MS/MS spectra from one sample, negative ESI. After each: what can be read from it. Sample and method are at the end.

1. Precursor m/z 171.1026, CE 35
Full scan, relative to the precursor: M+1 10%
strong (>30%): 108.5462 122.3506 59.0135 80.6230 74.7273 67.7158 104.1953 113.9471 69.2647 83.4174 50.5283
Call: Ion formula C9H15O3-; adduct and structure open. This scan alone may not settle the call. Much of the strong signal is not assigned to this ion. RT = 11.0 min

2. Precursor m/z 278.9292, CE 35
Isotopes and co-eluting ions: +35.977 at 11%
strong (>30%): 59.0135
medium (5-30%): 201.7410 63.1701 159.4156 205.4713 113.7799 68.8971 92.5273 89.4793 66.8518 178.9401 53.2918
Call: Probably not a sample metabolite as such: salt cluster ion, C4H6O8ClNaK-. This scan alone may not settle the call. RT = 11.1 min

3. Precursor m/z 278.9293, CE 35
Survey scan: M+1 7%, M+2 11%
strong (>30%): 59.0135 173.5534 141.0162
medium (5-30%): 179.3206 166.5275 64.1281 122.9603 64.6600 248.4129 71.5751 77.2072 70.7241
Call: Probably not a sample metabolite as such: salt cluster ion, C4H6O8ClNaK-. RT = 11.0 min

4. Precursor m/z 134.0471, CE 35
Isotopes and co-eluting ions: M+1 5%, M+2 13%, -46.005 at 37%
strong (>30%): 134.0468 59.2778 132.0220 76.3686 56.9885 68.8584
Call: Ion formula C5H4N5-; adduct and structure open. This scan alone may not settle the call. Much of the strong signal is not assigned to this ion. RT = 11.0 min

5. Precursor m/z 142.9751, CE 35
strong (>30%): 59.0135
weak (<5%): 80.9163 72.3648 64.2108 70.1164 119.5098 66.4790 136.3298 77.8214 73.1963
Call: Ion formula probably C2H4ClO5-. Another ion of the same compound would help confirm this. The spectrum may be mixed. RT = 11.0 min

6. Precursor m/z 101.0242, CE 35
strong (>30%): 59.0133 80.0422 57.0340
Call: Ion formula probably C4H5O3-. RT = 11.0 min

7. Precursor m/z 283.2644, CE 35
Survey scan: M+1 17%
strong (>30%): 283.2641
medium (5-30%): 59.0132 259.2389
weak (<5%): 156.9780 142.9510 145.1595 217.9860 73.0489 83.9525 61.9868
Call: Ion formula C18H35O2-; adduct and structure open. RT = 11.1 min

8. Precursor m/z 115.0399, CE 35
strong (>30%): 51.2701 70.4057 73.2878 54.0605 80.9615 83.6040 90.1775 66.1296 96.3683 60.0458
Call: Ion formula probably C5H7O3-. This scan alone may not settle the call. Much of the strong signal is not assigned to this ion. The spectrum may be mixed. RT = 11.1 min

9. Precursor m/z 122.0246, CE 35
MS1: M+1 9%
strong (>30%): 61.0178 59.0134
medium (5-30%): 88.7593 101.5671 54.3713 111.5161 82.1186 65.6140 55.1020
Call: Ion formula C6H4NO2-; adduct and structure open. This scan alone may not settle the call. RT = 11.1 min

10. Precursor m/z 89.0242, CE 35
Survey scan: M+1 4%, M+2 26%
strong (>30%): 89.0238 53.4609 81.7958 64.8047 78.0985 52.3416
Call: Ion formula probably C3H5O3-. This scan alone may not settle the call. Much of the strong signal is not assigned to this ion. RT = 11.1 min

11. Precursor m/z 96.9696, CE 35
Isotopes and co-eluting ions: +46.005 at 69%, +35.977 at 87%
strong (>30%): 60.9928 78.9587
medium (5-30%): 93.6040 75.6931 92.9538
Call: Ion CH2ClO3-, likely [M-H]- of CH3ClO3; structure open. This scan alone may not settle the call. RT = 11.0 min.
Structure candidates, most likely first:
  chloromethanetriol, OC(O)(O)Cl as [M-H]- 0.22
  Carbonic acid, O=C(O)O as [M+Cl]- 0.06
  not listed 0.72

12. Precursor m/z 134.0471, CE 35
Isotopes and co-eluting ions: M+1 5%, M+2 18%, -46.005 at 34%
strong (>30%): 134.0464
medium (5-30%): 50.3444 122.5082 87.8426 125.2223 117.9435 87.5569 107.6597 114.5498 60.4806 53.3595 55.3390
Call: Ion formula C5H4N5-; adduct and structure open. This scan alone may not settle the call. Much of the strong signal is not assigned to this ion. RT = 11.1 min

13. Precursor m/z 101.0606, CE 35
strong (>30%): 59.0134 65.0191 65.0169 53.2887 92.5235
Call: Ion formula C5H9O2-; adduct and structure open. This scan alone may not settle the call. Much of the strong signal is not assigned to this ion. The spectrum may be mixed. RT = 11.1 min

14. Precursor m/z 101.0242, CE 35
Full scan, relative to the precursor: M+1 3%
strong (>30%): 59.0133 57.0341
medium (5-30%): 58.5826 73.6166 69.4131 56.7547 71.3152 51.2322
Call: Ion formula probably C4H5O3-. Much of the strong signal is not assigned to this ion. RT = 11.1 min

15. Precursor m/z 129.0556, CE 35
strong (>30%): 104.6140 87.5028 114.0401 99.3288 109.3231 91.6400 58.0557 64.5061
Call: Ion formula probably C6H9O3-. This scan alone may not settle the call. Much of the strong signal is not assigned to this ion. RT = 11.1 min

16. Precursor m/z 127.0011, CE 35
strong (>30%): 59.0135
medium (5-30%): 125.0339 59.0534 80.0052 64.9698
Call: Ion C3H4NaO4-, likely [M+Na-2H]- of C3H6O4; structure open. Another ion of the same compound would help confirm this. RT = 11.1 min

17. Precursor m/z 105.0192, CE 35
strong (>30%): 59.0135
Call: Ion formula C3H5O4-; adduct and structure open. This scan alone may not settle the call. RT = 11.0 min

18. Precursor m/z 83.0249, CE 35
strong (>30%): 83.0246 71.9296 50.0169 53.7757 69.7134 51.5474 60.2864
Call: Ion formula probably C3H3N2O-. This scan alone may not settle the call. Much of the strong signal is not assigned to this ion. RT = 11.1 min

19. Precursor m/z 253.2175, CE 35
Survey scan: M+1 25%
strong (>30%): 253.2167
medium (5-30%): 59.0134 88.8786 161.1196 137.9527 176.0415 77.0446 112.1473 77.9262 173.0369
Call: Ion formula probably C16H29O2-. RT = 11.0 min

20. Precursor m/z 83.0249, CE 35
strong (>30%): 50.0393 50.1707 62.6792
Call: Ion formula probably C3H3N2O-. This scan alone may not settle the call. Much of the strong signal is not assigned to this ion. RT = 11.1 min

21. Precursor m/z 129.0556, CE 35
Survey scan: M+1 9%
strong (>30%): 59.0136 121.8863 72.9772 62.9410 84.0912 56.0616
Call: Ion formula C6H9O3-; adduct and structure open. This scan alone may not settle the call. Much of the strong signal is not assigned to this ion. RT = 11.0 min

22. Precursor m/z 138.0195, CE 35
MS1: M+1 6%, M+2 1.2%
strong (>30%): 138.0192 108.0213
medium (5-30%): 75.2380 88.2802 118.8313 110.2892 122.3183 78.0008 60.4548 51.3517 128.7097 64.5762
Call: Ion formula C6H4NO3-; adduct and structure open. This scan alone may not settle the call. RT = 11.1 min

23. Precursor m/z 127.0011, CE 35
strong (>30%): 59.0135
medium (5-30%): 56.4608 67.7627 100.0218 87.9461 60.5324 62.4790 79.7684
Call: Ion formula probably C3H4NaO4-. Another ion of the same compound would help confirm this. Much of the strong signal is not assigned to this ion. RT = 11.0 min

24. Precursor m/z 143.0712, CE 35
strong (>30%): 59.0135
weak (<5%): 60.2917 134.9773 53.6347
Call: Ion C7H11O3-, likely [M-H]- of C7H12O3; structure open. The spectrum may be mixed. RT = 11.0 min

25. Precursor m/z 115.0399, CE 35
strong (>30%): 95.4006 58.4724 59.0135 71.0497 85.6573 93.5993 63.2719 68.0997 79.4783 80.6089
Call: Ion formula probably C5H7O3-. Much of the strong signal is not assigned to this ion. The spectrum may be mixed. RT = 11.0 min

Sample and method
Sample origin: Vibrio cholerae
Instrument: Thermo Fusion Orbitrap
Method: hilic neg
Material: bacterial cells
Strain: N16961 background
Sample: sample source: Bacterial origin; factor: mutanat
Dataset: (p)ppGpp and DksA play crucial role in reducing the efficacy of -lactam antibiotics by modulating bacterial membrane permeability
